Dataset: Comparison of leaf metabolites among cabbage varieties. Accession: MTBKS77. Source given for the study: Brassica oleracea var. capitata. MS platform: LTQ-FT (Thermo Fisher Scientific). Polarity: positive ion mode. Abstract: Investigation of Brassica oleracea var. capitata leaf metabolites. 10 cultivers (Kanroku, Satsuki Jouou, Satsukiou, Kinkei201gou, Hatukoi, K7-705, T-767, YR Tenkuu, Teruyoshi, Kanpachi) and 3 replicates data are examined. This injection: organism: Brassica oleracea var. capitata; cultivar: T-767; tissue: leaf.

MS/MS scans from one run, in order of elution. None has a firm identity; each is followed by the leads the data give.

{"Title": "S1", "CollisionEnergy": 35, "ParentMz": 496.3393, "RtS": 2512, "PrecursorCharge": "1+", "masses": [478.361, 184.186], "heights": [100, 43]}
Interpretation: Ion formula probably C24H51NO7P+. A better scan would help confirm this. Some main peaks are unassigned, so the spectrum may be mixed.

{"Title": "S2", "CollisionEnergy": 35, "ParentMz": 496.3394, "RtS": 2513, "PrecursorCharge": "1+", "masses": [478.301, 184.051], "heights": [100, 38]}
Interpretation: Ion formula probably C24H51NO7P+. A better scan would help confirm this.

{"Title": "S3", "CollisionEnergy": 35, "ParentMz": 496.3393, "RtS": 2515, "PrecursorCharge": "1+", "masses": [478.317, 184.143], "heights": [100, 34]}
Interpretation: Ion formula probably C24H51NO7P+. A better scan would help confirm this. Some main peaks are unassigned, so the spectrum may be mixed.

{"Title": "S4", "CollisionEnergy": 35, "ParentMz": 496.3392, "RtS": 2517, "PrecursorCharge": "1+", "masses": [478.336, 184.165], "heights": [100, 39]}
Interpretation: Ion formula probably C24H51NO7P+. A better scan would help confirm this.

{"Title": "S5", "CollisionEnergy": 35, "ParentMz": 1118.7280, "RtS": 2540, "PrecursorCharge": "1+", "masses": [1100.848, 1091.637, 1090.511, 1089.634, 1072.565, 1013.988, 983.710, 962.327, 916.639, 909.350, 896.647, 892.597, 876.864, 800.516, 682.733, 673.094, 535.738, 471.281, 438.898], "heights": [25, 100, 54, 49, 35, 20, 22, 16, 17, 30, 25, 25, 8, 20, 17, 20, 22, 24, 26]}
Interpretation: Ion formula probably C60H96N9O11+. Another ion of the same compound would help confirm this. Some main peaks are unassigned, so the spectrum may be mixed.

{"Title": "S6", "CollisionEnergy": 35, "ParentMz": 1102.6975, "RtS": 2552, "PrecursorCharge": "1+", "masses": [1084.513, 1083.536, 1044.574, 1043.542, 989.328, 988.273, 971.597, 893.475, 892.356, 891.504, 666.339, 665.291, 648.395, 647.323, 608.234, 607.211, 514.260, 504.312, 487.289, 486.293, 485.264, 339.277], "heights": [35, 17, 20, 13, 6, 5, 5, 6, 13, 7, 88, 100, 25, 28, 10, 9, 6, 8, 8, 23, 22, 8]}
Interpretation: Tentatively Aureobasidin A, CCC(C)C1NC(=O)C2CCCN2C(=O)C(Cc2ccccc2)N(C)C(=O)C(Cc2ccccc2)NC(=O)C(C(C)C)N(C)C(=O)C(C(C)CC)OC(=O)C(C(C)(C)O)N(C)C(=O)C(CC(C)C)NC(=O)C(C(C)C)N(C)C1=O or a related isomer (C60H92N8O11, [M+H]+). What was isolated is the M+1 isotope of that ion.

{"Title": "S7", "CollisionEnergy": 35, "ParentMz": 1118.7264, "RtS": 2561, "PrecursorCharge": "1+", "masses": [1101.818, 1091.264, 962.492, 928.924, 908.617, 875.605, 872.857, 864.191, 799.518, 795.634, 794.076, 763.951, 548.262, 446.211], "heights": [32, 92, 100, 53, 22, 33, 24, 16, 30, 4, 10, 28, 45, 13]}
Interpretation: Ion formula probably C60H96N9O11+. Another ion of the same compound would help confirm this. Some main peaks are unassigned, so the spectrum may be mixed.

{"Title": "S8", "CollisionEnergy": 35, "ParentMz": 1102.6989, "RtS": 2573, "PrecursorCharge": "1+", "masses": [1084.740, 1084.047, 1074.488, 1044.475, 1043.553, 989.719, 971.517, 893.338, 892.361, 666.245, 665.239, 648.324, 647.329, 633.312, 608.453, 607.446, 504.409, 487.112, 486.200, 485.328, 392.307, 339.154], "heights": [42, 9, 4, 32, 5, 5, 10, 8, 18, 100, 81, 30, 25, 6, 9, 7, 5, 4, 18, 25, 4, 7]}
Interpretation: Tentatively Aureobasidin A, CCC(C)C1NC(=O)C2CCCN2C(=O)C(Cc2ccccc2)N(C)C(=O)C(Cc2ccccc2)NC(=O)C(C(C)C)N(C)C(=O)C(C(C)CC)OC(=O)C(C(C)(C)O)N(C)C(=O)C(CC(C)C)NC(=O)C(C(C)C)N(C)C1=O or a related isomer (C60H92N8O11, [M+H]+). What was isolated is the M+1 isotope of that ion.

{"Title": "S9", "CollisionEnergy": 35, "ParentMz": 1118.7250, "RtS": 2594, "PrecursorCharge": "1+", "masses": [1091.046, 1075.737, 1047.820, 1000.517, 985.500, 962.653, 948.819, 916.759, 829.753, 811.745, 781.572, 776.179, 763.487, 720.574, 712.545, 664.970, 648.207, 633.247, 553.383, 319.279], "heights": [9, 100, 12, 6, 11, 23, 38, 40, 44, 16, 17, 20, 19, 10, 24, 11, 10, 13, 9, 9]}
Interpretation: Ion formula probably C60H96N9O11+. Another ion of the same compound would help confirm this.

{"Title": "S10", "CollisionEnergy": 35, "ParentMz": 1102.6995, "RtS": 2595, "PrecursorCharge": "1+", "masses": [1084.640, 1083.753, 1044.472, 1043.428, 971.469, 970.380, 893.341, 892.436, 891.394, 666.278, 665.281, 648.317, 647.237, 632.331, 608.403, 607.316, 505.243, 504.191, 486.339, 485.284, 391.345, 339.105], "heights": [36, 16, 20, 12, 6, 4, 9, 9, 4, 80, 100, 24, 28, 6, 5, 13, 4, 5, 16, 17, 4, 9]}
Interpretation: Tentatively Aureobasidin A, CCC(C)C1NC(=O)C2CCCN2C(=O)C(Cc2ccccc2)N(C)C(=O)C(Cc2ccccc2)NC(=O)C(C(C)C)N(C)C(=O)C(C(C)CC)OC(=O)C(C(C)(C)O)N(C)C(=O)C(CC(C)C)NC(=O)C(C(C)C)N(C)C1=O or a related isomer (C60H92N8O11, [M+H]+). What was isolated is the M+1 isotope of that ion.

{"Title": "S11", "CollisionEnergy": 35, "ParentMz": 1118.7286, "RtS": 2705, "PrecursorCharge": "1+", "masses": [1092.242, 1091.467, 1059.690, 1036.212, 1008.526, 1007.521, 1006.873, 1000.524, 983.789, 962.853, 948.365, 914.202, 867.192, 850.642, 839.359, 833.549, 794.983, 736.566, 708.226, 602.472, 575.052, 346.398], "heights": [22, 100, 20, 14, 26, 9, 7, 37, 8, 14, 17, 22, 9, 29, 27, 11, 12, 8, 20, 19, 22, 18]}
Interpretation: Ion formula probably C60H96N9O11+. Another ion of the same compound would help confirm this. Some main peaks are unassigned, so the spectrum may be mixed.

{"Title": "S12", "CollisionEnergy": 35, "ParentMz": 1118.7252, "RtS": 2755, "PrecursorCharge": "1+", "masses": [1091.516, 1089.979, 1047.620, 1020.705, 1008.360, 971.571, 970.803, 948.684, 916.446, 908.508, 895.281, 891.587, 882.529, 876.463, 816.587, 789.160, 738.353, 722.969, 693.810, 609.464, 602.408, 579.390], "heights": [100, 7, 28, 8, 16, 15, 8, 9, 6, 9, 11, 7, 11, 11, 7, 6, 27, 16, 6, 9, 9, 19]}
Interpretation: Ion formula probably C60H96N9O11+. Another ion of the same compound would help confirm this. Some main peaks are unassigned, so the spectrum may be mixed.

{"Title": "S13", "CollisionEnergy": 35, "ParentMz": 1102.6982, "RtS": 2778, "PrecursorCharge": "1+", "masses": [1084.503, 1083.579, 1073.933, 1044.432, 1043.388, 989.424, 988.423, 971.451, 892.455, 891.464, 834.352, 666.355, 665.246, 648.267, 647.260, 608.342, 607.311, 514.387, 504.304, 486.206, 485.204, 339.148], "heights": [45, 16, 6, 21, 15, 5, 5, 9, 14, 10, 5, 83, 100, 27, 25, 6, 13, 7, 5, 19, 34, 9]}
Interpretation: Tentatively Aureobasidin A, CCC(C)C1NC(=O)C2CCCN2C(=O)C(Cc2ccccc2)N(C)C(=O)C(Cc2ccccc2)NC(=O)C(C(C)C)N(C)C(=O)C(C(C)CC)OC(=O)C(C(C)(C)O)N(C)C(=O)C(CC(C)C)NC(=O)C(C(C)C)N(C)C1=O or a related isomer (C60H92N8O11, [M+H]+). What was isolated is the M+1 isotope of that ion.

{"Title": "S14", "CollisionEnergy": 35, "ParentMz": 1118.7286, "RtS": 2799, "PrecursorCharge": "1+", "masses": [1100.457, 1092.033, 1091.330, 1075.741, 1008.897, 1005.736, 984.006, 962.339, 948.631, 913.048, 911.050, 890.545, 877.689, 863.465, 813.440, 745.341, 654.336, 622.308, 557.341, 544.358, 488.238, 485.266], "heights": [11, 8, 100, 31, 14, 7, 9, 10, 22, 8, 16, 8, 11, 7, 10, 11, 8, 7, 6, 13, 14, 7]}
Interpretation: Ion formula probably C60H96N9O11+. Another ion of the same compound would help confirm this. Some main peaks are unassigned, so the spectrum may be mixed.

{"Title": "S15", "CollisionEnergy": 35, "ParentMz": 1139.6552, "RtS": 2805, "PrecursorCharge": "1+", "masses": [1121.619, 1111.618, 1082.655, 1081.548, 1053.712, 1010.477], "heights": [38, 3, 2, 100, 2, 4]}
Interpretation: Ion formula C60H92KN8O11+; adduct and structure open. Another ion of the same compound would help confirm this. Some main peaks are unassigned, so the spectrum may be mixed.

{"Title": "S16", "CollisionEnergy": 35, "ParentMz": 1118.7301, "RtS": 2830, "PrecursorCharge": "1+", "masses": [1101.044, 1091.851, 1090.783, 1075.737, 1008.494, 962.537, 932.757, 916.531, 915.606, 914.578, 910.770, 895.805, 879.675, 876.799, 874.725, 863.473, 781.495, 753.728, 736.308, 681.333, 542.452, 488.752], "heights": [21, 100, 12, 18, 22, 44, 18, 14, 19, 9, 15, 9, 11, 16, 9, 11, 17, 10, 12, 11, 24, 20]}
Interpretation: Ion formula probably C60H96N9O11+. Another ion of the same compound would help confirm this. Some main peaks are unassigned, so the spectrum may be mixed.

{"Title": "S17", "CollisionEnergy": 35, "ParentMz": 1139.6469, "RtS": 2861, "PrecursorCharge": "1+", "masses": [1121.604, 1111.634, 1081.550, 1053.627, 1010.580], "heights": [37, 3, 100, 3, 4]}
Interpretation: Ion formula probably C60H92KN8O11+. Another ion of the same compound would help confirm this. Some main peaks are unassigned, so the spectrum may be mixed.

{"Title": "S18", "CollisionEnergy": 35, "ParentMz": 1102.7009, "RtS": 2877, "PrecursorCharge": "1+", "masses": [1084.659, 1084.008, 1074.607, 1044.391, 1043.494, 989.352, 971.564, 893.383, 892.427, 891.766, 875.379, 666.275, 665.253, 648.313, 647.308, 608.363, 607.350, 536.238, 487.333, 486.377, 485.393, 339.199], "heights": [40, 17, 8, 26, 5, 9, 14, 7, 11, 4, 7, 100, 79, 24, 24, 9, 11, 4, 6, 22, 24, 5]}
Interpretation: Tentatively Aureobasidin A, CCC(C)C1NC(=O)C2CCCN2C(=O)C(Cc2ccccc2)N(C)C(=O)C(Cc2ccccc2)NC(=O)C(C(C)C)N(C)C(=O)C(C(C)CC)OC(=O)C(C(C)(C)O)N(C)C(=O)C(CC(C)C)NC(=O)C(C(C)C)N(C)C1=O or a related isomer (C60H92N8O11, [M+H]+). What was isolated is the M+1 isotope of that ion.

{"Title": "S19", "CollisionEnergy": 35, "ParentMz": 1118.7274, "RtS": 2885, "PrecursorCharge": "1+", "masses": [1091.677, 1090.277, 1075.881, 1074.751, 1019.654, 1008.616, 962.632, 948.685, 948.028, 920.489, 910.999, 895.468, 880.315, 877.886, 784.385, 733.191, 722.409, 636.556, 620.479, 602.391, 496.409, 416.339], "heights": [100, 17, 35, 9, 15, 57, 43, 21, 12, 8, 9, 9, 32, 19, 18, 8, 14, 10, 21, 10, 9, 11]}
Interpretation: Ion formula probably C60H96N9O11+. Another ion of the same compound would help confirm this. Some main peaks are unassigned, so the spectrum may be mixed.

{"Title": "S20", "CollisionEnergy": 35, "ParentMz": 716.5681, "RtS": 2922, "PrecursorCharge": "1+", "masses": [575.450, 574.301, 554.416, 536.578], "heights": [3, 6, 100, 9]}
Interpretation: Ion formula probably C40H78NO9+. A better scan would help confirm this.
Fragment ions: m/z 536.578 C36H74NO+

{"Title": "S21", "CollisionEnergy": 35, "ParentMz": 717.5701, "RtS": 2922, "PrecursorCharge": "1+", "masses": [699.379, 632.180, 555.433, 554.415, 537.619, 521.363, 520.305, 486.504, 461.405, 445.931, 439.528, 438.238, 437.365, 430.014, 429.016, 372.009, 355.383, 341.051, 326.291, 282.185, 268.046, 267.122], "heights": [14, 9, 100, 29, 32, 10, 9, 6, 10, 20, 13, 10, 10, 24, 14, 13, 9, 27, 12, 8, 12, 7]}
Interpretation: Ion formula probably C40H78NO9+. What was isolated is the M+1 isotope of that ion.

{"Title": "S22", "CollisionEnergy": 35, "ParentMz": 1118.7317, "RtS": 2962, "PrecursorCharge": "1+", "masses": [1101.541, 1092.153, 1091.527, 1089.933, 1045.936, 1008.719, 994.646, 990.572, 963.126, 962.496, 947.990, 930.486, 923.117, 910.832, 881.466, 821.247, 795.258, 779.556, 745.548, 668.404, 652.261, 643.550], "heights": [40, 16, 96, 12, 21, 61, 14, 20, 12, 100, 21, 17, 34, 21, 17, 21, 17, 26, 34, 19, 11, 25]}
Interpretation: Ion formula probably C60H96N9O11+. Another ion of the same compound would help confirm this. Some main peaks are unassigned, so the spectrum may be mixed.
